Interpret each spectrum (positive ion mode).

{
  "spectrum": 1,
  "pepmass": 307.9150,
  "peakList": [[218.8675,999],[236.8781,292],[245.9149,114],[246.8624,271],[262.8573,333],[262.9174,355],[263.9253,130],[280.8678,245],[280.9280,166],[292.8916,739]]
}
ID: Likely inorganic or metal-containing ion. Confidence 0.80. Retention 0.3 min.

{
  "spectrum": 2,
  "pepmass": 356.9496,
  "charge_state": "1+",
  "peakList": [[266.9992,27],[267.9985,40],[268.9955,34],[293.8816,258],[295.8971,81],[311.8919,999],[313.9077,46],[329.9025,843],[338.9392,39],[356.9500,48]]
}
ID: Likely inorganic or metal-containing ion. Confidence 0.80. Retention 0.5 min.

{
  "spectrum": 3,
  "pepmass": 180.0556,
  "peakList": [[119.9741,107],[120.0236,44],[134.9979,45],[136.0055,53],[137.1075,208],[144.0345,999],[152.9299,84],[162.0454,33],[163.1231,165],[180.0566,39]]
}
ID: Neutral losses: 2 H2O to 144.0345. Formula: undetermined. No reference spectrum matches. Retention 1.0 min.

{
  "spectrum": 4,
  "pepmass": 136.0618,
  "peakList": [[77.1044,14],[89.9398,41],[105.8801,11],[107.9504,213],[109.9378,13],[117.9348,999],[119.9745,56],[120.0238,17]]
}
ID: Ion formula probably C5H6N5+. Much of the strong signal is not assigned to this ion. Retention 1.3 min.

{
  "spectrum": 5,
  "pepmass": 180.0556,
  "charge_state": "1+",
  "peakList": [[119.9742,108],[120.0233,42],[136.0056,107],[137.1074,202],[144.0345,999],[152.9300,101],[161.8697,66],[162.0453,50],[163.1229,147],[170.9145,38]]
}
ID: Neutral losses: 2 H2O to 144.0345. Formula: undetermined. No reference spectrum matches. Retention 1.5 min.

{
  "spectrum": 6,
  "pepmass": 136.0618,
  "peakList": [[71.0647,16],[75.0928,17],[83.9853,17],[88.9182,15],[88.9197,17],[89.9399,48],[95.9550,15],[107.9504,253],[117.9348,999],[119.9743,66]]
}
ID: Ion formula probably C5H6N5+. Much of the strong signal is not assigned to this ion. Retention 1.9 min.

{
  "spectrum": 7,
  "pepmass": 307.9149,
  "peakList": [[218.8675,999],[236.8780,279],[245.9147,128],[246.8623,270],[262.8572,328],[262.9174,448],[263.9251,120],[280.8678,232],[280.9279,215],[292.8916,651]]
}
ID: Likely inorganic or metal-containing ion. Confidence 0.80. Retention 2.3 min.

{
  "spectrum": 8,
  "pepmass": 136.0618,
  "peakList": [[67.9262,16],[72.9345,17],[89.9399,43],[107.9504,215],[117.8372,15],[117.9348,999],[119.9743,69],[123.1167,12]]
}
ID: Ion formula probably C5H6N5+. Much of the strong signal is not assigned to this ion. Retention 2.4 min.

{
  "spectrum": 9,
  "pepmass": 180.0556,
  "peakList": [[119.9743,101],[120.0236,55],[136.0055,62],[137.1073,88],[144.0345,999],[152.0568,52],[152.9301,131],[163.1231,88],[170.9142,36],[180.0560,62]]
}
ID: Neutral losses: 2 H2O to 144.0345. Formula: undetermined. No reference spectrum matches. Retention 2.7 min.

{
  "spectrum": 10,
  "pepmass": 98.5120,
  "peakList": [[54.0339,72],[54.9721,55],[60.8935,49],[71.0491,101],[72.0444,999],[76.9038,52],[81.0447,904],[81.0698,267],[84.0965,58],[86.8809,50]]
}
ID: Formula: undetermined. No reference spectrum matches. Retention 3.7 min.

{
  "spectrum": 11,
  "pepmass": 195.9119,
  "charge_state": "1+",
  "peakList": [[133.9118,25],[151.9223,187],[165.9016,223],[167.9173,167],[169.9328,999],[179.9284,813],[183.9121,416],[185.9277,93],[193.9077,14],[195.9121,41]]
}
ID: Likely inorganic or metal-containing ion. Confidence 0.80. Retention 4.4 min.

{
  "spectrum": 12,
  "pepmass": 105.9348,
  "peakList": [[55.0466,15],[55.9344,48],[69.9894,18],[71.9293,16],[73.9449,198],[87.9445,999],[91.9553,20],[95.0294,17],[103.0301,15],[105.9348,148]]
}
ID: Likely inorganic or metal-containing ion. Confidence 0.80. Retention 4.6 min.

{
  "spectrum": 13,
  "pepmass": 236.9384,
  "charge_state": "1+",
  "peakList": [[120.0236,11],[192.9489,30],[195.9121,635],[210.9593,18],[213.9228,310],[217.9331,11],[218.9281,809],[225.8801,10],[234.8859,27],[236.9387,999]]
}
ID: Likely inorganic or metal-containing ion. Confidence 0.80. Retention 4.6 min.

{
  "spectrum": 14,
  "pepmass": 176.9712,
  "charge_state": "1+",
  "peakList": [[113.9637,77],[121.1012,96],[132.9403,71],[144.9416,185],[148.9352,73],[153.9469,577],[158.9614,999,"CH5O5P2+ (H2O lost)"],[162.9521,235],[170.9496,67],[176.9720,793,"CH7O6P2+ (precursor)"]]
}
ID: Ion formula probably CH7O6P2+. Confidence 0.66. Retention 4.6 min.
Possible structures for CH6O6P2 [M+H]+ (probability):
- Medronic acid, O=P(O)(O)CP(=O)(O)O 49%
- other 51%

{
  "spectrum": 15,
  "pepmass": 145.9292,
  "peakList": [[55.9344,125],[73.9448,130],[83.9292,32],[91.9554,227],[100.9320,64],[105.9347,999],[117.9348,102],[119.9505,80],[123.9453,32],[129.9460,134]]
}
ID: Likely inorganic or metal-containing ion. Confidence 0.80. Retention 4.8 min.

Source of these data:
Source given for the study: environmental samples
Instrument: LTQ Orbitrap Velos Pro
Preparation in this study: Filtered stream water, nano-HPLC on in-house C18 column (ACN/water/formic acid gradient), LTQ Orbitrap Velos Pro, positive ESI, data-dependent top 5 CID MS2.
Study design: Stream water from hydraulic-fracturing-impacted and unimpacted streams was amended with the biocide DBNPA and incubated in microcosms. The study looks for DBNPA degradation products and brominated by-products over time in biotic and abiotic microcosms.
Health: hydraulic fracturing unimpacted
Treatment: DBNPA biocide
Time: day 21
Setting: West Elk stream
Material: stream water
Microcosm type: biotic
Title: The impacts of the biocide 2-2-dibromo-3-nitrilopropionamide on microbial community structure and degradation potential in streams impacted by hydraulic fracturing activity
